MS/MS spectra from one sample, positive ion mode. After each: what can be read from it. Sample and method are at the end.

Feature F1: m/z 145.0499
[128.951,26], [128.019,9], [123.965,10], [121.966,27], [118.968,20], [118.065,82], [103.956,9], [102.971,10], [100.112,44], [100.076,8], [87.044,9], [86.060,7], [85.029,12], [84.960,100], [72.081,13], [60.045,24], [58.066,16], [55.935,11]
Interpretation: Composition C6H9O4+; not identified further. A better scan would help confirm this. Much of the strong signal is not assigned to this ion. RT = 0.5 min

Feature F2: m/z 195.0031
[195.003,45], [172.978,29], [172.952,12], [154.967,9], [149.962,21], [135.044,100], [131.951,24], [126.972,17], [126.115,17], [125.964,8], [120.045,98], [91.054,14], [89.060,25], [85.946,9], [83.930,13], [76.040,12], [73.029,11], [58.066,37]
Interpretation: Ion formula probably C3H9NaO6P+. The call may need more than this one scan. Much of the strong signal is not assigned to this ion. RT = 0.5 min

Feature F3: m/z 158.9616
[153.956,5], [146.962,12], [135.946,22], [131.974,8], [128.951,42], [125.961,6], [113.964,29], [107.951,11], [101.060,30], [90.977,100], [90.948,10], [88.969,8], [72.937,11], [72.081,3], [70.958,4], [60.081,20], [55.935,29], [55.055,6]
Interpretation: Reads as inorganic or metal-containing ion. (p = 0.80). RT = 0.2 min

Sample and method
Source: Mus musculus
Instrument: Q Exactive
Study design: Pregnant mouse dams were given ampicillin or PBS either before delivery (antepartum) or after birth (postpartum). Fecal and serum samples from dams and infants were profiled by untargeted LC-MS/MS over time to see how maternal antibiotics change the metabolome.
Method: C18 positive mode DDA Q Exactive
Dataset: Maternal Infant Mouse Antibiotics
Keywords: antibiotics, milk
